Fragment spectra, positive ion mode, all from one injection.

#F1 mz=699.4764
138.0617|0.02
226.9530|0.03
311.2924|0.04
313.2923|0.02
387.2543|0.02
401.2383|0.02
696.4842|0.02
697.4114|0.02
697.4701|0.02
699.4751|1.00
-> Ion formula probably C40H68NaO8+. This scan alone may not settle the call. Retention 572 s.

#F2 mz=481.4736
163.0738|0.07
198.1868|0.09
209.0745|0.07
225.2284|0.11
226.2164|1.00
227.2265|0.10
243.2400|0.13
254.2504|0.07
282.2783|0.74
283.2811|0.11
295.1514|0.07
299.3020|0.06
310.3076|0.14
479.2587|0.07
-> Formula candidates: C30H61N2O2+ (score 0.30, explains 35%). Retention 635 s.

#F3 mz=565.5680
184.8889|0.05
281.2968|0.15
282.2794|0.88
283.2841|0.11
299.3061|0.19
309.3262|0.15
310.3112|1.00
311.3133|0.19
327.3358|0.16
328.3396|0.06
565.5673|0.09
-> [M+H]+ of C36H72N2O2; probably N-[2-(hexadecanoylamino)ethyl]octadecanamide, CCCCCCCCCCCCCCCCCC(=O)NCCNC(=O)CCCCCCCCCCCCCCC or a near isomer. Likely class: Fatty Acyls. Retention 603 s.
Peak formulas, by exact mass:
- 565.5673 = C36H73N2O2+ precursor
- 327.3358 = C20H43N2O+
- 310.3112 = C20H40NO+
- 309.3262 = C20H41N2+
- 299.3061 = C18H39N2O+
- 282.2794 = C18H36NO+
- 281.2968 = C18H37N2+
Chance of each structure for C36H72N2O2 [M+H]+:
- N-[2-(hexadecanoylamino)ethyl]octadecanamide, CCCCCCCCCCCCCCCCCC(=O)NCCNC(=O)CCCCCCCCCCCCCCC (0.73)
- none of these (0.27)

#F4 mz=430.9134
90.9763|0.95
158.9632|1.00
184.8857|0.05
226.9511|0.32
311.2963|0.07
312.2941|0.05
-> Reads as inorganic or metal-containing ion. Retention 791 s.

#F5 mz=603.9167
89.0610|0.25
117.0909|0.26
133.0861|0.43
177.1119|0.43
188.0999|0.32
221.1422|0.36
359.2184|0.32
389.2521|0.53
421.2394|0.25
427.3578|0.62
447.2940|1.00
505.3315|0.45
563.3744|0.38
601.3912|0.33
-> Small ions: 89.0610 C4H9O2+. Possible markers: 89.0610 (polyethylene glycol unit). Retention 538 s.

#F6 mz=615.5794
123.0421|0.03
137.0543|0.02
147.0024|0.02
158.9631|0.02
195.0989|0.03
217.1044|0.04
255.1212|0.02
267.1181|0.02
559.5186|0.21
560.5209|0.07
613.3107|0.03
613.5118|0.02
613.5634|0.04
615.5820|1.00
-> Reads as inorganic or metal-containing ion. This scan alone may not settle the call. Retention 725 s.

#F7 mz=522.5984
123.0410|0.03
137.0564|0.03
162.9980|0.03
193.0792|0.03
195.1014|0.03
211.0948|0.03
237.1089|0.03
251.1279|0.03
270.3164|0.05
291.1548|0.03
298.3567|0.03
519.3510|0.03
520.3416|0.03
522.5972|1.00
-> Ion formula probably C36H76N+. Retention 773 s.

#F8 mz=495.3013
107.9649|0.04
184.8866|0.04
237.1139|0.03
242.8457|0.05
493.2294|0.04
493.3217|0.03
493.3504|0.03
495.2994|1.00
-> The ion is C29H45NaO3P+. Another ion of the same compound would help confirm this. Retention 590 s.

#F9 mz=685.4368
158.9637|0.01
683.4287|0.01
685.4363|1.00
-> The ion is C42H63NaO4P+. Another ion of the same compound would help confirm this. Retention 716 s.

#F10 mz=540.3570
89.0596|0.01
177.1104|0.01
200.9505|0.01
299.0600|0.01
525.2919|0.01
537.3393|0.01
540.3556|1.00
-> Ion formula probably C26H54NO8S+. This scan alone may not settle the call. Retention 541 s.

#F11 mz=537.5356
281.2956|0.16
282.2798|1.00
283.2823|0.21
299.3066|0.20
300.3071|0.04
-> [M+H]+ of C34H68N2O2; a weak lead is N-[2-(hexadecanoylamino)ethyl]hexadecanamide, CCCCCCCCCCCCCCCC(=O)NCCNC(=O)CCCCCCCCCCCCCCC or something close to it. Likely class: Fatty Acyls. Retention 723 s.
Peak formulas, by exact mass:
- 299.3066 = C18H39N2O+
- 282.2798 = C18H36NO+
- 281.2956 = C18H37N2+
Chance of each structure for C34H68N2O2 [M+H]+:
- N-[2-(hexadecanoylamino)ethyl]hexadecanamide, CCCCCCCCCCCCCCCC(=O)NCCNC(=O)CCCCCCCCCCCCCCC (0.68)
- none of these (0.32)

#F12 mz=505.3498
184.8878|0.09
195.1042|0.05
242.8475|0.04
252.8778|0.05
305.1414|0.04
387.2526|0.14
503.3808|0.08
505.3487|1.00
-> Ion formula probably C28H50NaO6+. This scan alone may not settle the call. Retention 570 s.

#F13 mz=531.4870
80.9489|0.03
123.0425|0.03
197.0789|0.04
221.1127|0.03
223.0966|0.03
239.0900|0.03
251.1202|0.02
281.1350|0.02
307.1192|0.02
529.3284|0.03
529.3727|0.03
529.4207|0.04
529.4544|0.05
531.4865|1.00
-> The ion is C32H64N2NaO2+. Another ion of the same compound would help confirm this. Retention 675 s.

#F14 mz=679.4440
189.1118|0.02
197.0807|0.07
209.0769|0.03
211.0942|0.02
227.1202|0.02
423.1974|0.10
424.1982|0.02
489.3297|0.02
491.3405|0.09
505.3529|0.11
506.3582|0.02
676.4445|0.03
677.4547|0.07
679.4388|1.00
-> Ion formula probably C36H64NaO10+. Retention 566 s.
Peak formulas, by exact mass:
- 679.4388 = C36H64NaO10+ precursor
- 491.3405 = C29H47O6+
- 423.1974 = C20H32NaO8+
- 211.0942 = C9H16NaO4+
- 209.0769 = C9H14NaO4+
- 197.0807 = C10H13O4+
- 189.1118 = C9H17O4+

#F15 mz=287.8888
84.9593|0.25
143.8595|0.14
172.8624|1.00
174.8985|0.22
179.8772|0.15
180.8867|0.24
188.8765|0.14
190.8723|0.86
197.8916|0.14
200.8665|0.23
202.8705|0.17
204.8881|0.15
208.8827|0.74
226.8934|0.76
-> Reads as inorganic or metal-containing ion. Retention 801 s.

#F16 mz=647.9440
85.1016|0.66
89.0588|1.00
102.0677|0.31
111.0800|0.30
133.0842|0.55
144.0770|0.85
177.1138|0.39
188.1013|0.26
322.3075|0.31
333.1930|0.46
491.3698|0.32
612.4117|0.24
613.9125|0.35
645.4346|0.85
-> Small ions: 89.0588 C4H9O2+, 85.1016 C6H13+. Possible markers: 89.0588 (polyethylene glycol unit). Retention 535 s.

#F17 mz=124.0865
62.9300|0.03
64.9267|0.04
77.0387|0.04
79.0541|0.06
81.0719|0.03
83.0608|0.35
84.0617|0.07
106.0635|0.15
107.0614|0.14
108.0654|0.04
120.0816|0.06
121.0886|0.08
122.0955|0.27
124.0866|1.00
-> The ion is C6H10N3+. Retention 790 s.

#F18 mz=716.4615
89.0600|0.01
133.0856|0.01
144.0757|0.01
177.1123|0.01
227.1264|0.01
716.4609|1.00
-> Ion formula probably C34H70NO12S+. Retention 531 s.
Peak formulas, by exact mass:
- 716.4609 = C34H70NO12S+ precursor
- 227.1264 = C12H19O4+
- 177.1123 = C8H17O4+
- 133.0856 = C6H13O3+
- 89.0600 = C4H9O2+

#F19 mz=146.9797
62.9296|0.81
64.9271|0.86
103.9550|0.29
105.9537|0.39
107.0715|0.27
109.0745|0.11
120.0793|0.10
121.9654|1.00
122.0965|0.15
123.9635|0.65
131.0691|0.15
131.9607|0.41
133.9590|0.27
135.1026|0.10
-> Reads as inorganic or metal-containing ion. Retention 790 s.

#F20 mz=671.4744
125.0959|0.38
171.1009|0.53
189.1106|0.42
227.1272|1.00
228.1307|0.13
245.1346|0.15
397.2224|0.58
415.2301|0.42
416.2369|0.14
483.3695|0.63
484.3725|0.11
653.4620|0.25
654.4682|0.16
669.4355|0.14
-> Ion formula probably C37H67O10+. Retention 574 s.
Peak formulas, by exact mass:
- 654.4682 = C37H66O9+•
- 653.4620 = C37H65O9+ (H2O lost)
- 483.3695 = C28H51O6+
- 415.2301 = C21H35O8+
- 397.2224 = C21H33O7+
- 227.1272 = C12H19O4+
- 171.1009 = C9H15O3+
- 125.0959 = C8H13O+

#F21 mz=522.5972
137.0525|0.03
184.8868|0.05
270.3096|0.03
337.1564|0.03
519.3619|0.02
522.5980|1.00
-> Ion formula probably C36H76N+. Retention 580 s.

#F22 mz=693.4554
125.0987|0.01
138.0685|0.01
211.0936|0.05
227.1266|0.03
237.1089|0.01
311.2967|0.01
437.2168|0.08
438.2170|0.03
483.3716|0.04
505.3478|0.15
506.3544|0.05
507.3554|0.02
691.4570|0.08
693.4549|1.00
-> Ion formula probably C37H66NaO10+. Retention 574 s.
Peak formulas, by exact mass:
- 693.4549 = C37H66NaO10+ precursor
- 505.3478 = C28H50NaO6+
- 483.3716 = C28H51O6+
- 437.2168 = C21H34NaO8+
- 311.2967 = C20H39O2+
- 237.1089 = C11H18NaO4+
- 211.0936 = C9H16NaO4+

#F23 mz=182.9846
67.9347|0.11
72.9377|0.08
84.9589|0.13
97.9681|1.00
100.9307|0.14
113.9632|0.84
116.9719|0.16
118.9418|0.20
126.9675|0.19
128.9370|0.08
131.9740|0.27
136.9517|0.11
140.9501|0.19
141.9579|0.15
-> Reads as inorganic or metal-containing ion. Retention 802 s.

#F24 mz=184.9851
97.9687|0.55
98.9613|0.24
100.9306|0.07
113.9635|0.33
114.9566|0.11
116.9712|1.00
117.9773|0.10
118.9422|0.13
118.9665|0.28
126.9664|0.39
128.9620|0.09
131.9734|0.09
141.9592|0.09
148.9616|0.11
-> Reads as inorganic or metal-containing ion. Retention 795 s.

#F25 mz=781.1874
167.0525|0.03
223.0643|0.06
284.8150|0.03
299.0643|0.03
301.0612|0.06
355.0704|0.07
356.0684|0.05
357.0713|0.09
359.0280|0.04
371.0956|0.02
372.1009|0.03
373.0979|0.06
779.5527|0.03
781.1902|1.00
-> Reads as siloxane background ion. This scan alone may not settle the call. Retention 634 s.

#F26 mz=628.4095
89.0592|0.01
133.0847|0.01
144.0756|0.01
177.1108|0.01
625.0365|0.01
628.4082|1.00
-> Ion formula probably C30H62NO10S+. This scan alone may not settle the call. Retention 534 s.

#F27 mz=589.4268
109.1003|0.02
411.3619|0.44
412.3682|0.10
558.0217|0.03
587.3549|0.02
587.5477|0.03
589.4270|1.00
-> Formula candidates: C39H57O4+ (score 0.21, explains 58%). Retention 510 s.

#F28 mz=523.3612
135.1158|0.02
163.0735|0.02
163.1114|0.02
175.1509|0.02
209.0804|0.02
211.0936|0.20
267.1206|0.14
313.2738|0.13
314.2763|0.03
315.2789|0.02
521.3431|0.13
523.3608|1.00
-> Ion formula probably C28H52NaO7+. Retention 547 s.
Peak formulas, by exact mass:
- 523.3608 = C28H52NaO7+ precursor
- 313.2738 = C19H37O3+
- 267.1206 = C12H20NaO5+
- 211.0936 = C9H16NaO4+
- 209.0804 = C11H13O4+
- 163.1114 = C11H15O+
- 163.0735 = C8H12NaO2+
- 135.1158 = C10H15+

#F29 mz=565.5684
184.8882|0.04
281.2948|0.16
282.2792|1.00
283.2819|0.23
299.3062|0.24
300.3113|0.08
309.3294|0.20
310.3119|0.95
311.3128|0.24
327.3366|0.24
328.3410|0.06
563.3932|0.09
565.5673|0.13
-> [M+H]+ of C36H72N2O2; probably N-[2-(hexadecanoylamino)ethyl]octadecanamide, CCCCCCCCCCCCCCCCCC(=O)NCCNC(=O)CCCCCCCCCCCCCCC or a near isomer. Likely class: Fatty Acyls. Retention 570 s.
Peak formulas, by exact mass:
- 565.5673 = C36H73N2O2+ precursor
- 327.3366 = C20H43N2O+
- 310.3119 = C20H40NO+
- 299.3062 = C18H39N2O+
- 282.2792 = C18H36NO+
- 281.2948 = C18H37N2+
Chance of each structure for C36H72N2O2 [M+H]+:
- N-[2-(hexadecanoylamino)ethyl]octadecanamide, CCCCCCCCCCCCCCCCCC(=O)NCCNC(=O)CCCCCCCCCCCCCCC (0.73)
- none of these (0.27)

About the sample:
Sample origin: Homo sapiens
Instrument: maXis
Preparation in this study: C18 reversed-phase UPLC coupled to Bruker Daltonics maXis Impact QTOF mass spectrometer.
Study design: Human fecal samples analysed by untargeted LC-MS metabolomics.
Material: feces
Method: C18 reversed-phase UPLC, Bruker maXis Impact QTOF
Title: ONR - Human- QTOF
Keywords: human, fecal
